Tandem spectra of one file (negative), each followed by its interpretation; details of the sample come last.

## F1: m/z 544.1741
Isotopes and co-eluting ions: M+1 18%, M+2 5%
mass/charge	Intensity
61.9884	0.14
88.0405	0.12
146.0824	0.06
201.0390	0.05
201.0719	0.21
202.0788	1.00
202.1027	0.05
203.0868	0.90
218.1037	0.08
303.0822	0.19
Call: Low-mass fragments fit 146.0824 C6H12NO3-, 88.0405 C3H6NO2-. RT 2.8 min. CE 40.

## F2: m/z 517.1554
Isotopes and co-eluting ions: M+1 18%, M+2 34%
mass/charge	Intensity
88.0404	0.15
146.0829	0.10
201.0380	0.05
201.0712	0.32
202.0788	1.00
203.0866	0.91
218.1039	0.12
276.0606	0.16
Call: Candidate ion formulas, none certain: C27H25N4O5S-, score 0.10. Low-mass fragments fit 88.0404 C3H6NO2-. RT 2.8 min. CE 40.

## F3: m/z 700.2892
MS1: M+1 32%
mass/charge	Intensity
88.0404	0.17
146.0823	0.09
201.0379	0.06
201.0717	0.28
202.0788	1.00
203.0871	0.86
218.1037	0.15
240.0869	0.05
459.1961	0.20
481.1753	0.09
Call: Low-mass fragments fit 146.0823 C6H12NO3-, 88.0404 C3H6NO2-. RT 2.8 min. CE 40.

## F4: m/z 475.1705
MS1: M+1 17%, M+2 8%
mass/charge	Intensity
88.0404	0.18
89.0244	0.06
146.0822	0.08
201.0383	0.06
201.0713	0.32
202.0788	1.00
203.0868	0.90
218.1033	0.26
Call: Low-mass fragments fit 146.0822 C6H12NO3-, 89.0244 C3H5O3-, 88.0404 C3H6NO2-. RT 2.8 min. CE 40.

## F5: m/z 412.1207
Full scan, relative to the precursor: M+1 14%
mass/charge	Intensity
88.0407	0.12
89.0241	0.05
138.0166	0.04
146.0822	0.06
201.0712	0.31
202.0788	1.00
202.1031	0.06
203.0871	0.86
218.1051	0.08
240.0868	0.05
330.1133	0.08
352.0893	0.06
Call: Low-mass fragments fit 146.0822 C6H12NO3-, 88.0407 C3H6NO2-. RT 2.9 min. CE 40.

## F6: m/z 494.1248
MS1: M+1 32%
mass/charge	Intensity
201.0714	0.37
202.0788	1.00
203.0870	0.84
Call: Candidate ion formulas, none certain: C29H20NO7-, score 0.83. If right, neutral C29H21NO7, [M-H]-. RT 2.9 min. CE 40.

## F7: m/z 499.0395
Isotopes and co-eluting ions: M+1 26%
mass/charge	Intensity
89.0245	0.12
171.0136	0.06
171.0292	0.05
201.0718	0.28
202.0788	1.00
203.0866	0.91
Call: Reads as copper adduct ion (CuC13H25N2O12Cl-). Confidence 0.60. RT 2.9 min. CE 40.

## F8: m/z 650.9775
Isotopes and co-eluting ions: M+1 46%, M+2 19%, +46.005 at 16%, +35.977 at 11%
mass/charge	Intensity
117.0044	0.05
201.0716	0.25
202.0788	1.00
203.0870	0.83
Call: Candidate ion formulas, none certain: C21H15O22S-, score 0.11. RT 3.0 min. CE 40.

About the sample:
Mass spectrometer: Thermo Orbitrap Exploris 120
Run type: pooled QC
This injection: chromatography: HILIC; Atlantis Premier BEH Z-HILIC Column (2.1 × 100 mm, 1.7 μm); material: Tumor cells
Title: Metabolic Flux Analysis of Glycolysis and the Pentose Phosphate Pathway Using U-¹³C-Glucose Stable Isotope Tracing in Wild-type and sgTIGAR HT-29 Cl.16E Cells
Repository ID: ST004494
